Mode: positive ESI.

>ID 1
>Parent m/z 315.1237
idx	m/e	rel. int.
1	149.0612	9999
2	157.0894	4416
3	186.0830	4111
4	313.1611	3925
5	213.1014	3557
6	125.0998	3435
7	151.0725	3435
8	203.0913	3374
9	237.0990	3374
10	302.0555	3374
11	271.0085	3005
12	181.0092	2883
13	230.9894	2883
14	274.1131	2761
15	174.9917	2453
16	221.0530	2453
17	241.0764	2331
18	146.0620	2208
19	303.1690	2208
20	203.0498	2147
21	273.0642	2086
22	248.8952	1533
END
Best ion formula, uncertain: C18H19O5+. A better scan would help confirm this. Much of the strong signal is not assigned to this ion. Elutes at 76 s.

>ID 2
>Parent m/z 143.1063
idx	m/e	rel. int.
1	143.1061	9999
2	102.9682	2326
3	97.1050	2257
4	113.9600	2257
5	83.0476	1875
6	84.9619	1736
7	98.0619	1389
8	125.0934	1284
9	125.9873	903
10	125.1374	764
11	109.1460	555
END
Best ion formula, uncertain: C8H15O2+. Elutes at 78 s.

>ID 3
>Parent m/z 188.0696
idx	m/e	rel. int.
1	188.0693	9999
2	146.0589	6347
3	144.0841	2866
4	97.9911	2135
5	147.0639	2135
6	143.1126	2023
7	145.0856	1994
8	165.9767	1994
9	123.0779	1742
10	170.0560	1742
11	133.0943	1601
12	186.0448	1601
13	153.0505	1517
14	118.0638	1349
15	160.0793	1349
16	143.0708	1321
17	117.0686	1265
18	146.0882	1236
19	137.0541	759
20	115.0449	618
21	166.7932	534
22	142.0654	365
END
The ion is C11H10NO2+. Elutes at 80 s.

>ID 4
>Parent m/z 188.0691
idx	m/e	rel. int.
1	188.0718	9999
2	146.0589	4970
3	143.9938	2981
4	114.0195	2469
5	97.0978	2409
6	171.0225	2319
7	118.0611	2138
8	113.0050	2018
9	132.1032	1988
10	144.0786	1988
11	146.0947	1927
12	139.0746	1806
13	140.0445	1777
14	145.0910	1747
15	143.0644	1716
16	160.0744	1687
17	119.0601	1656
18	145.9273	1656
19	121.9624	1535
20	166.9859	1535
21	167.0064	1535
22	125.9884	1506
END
Neutral losses: CO to 160.0744, C2H2O to 146.0589, CO2 to 144.0786. Elutes at 82 s.

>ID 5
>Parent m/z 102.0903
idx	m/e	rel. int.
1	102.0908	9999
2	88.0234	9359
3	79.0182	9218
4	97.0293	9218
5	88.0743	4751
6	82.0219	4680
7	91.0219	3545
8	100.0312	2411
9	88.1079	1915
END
Best ion formula, uncertain: C5H12NO+. A better scan would help confirm this. Much of the strong signal is not assigned to this ion. Elutes at 85 s.

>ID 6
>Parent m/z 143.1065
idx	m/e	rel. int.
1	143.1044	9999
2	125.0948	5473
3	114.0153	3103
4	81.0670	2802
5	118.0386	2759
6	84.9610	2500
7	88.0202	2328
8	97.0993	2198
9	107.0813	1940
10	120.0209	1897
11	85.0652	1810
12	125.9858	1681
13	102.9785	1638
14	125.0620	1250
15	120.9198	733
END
Neutral losses: H2O to 125.0948. By mass alone: 85.0652 C5H9O+. Elutes at 85 s.

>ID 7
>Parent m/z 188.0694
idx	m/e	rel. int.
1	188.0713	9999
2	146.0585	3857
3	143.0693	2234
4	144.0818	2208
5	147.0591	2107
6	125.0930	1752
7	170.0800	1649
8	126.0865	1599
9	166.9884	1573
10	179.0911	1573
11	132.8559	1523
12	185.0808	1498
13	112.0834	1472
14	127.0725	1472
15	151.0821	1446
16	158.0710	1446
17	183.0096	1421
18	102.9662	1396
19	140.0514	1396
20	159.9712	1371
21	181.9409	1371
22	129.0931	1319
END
Best ion formula, uncertain: C11H10NO2+. Much of the strong signal is not assigned to this ion. Elutes at 86 s.

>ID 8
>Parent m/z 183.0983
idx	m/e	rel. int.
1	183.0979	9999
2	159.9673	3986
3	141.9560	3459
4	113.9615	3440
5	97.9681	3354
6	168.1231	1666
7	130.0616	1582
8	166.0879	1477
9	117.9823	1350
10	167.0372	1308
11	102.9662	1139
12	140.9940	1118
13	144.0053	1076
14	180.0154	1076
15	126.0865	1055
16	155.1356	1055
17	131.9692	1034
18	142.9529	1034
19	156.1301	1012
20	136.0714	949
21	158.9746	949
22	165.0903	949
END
Best ion formula, uncertain: C6H11N6O+. This spectrum alone may not be enough to confirm it. Much of the strong signal is not assigned to this ion. Elutes at 87 s.

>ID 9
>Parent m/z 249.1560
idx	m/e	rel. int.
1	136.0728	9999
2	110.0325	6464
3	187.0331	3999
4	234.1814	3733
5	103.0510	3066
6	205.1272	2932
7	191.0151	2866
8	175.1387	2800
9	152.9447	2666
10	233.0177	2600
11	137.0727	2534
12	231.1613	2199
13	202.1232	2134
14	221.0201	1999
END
Best ion formula, uncertain: C12H22N2NaO2+. This ion alone may not settle the call. Much of the strong signal is not assigned to this ion. Elutes at 87 s.

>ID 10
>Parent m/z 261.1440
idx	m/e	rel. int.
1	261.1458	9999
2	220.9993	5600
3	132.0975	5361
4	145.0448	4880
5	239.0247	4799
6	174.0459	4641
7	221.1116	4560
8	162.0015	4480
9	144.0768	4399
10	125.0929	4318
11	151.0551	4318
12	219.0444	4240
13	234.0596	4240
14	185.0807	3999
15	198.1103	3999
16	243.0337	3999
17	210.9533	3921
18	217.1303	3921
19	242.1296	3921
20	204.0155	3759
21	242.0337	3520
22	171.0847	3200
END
Best ion formula, uncertain: C11H21N2O5+. A better scan would help confirm this. Much of the strong signal is not assigned to this ion. Elutes at 88 s.

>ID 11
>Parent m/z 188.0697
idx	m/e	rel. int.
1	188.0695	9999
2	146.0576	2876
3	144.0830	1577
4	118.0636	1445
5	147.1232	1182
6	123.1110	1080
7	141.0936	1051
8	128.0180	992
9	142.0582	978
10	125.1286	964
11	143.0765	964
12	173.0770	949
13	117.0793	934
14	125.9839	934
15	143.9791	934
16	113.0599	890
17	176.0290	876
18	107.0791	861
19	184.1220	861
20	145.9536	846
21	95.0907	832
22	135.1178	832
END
Best ion formula, uncertain: C11H10NO2+. Elutes at 89 s.

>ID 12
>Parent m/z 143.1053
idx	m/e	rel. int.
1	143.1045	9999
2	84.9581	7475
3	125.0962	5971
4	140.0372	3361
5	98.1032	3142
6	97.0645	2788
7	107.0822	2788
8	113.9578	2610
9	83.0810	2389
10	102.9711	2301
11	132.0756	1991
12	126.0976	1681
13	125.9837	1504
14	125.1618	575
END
Neutral losses: C2H6O to 97.0645. By mass alone: 125.0962 C8H13O+. Elutes at 92 s.

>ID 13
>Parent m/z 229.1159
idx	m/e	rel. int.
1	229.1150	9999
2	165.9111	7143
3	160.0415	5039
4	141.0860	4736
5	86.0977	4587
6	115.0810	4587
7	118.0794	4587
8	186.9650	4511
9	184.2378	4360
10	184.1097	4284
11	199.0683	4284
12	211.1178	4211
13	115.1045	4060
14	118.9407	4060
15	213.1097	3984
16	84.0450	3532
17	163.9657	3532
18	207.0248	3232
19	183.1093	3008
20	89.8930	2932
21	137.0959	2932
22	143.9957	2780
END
Unknown. Elutes at 92 s.

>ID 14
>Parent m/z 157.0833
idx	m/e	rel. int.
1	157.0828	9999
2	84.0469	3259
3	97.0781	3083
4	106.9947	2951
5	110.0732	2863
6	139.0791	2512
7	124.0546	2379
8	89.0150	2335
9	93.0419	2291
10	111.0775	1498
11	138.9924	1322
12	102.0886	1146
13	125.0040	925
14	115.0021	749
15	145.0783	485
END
Best ion formula, uncertain: C6H14NaO3+. This spectrum alone may not be enough to confirm it. Much of the strong signal is not assigned to this ion. Elutes at 94 s.

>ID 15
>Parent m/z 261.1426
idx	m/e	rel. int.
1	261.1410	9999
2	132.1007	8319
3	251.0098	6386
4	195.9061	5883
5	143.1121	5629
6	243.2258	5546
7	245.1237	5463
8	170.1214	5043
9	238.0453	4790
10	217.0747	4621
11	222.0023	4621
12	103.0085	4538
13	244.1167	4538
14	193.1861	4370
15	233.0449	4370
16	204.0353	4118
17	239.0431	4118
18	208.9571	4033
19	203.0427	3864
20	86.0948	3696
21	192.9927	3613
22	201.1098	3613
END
Neutral losses: NH3 to 244.1167, C5H7NO3 to 132.1007. Elutes at 94 s.

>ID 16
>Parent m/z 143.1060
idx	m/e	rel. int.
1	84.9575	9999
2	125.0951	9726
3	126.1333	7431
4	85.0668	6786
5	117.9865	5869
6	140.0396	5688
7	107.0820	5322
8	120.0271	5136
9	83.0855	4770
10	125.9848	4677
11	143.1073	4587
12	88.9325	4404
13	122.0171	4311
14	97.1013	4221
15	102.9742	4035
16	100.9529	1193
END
The ion is C8H15O2+. Much of the strong signal is not assigned to this ion. Elutes at 95 s.

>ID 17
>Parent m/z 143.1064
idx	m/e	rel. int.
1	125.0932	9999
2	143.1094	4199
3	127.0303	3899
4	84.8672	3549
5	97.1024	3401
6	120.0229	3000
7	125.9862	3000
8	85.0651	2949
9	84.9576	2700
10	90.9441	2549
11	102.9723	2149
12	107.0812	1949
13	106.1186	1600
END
Likely formula C8H14O2 ([M+H]+, ion C8H15O2+). Elutes at 96 s.

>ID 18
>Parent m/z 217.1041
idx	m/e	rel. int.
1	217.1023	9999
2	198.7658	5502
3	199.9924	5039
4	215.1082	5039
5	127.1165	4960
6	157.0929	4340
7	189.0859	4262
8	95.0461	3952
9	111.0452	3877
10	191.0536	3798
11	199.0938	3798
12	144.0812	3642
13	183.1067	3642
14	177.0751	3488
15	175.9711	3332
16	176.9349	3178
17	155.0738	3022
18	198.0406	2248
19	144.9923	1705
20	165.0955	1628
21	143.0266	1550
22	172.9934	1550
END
Neutral losses: H2O to 199.0938. Elutes at 97 s.

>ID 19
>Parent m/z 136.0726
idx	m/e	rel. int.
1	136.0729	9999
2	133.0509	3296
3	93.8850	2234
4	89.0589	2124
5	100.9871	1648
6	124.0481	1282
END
Best ion formula, uncertain: C6H11NNaO+. A better scan would help confirm this. Elutes at 98 s.

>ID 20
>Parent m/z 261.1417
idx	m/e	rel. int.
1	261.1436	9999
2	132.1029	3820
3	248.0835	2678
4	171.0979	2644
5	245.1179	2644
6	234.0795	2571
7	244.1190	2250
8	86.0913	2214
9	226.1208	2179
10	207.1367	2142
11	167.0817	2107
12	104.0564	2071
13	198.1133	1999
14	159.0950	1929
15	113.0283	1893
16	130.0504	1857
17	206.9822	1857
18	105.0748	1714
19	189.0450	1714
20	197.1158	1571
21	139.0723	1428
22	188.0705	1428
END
Best ion formula, uncertain: C11H21N2O5+. A better scan would help confirm this. Elutes at 99 s.

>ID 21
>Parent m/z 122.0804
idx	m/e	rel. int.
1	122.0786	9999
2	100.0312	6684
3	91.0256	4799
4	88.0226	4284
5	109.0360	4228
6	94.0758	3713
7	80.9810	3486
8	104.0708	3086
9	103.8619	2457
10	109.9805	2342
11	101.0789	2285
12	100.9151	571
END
Neutral losses: H2O to 104.0708. By mass alone: 104.0708 C4H10NO2+. Elutes at 99 s.

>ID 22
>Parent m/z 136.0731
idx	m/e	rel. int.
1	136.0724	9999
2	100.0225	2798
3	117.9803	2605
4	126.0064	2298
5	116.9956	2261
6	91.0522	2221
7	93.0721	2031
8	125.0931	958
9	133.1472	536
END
Best ion formula, uncertain: C6H11NNaO+. A better scan would help confirm this. Elutes at 101 s.

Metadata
Species: Homo sapiens
Mass spectrometer: maXis
Method: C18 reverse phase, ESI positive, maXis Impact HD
Material: skin swab, pinky finger
Extract: ethanol-water (1:1)
Clinical group: healthy
Study: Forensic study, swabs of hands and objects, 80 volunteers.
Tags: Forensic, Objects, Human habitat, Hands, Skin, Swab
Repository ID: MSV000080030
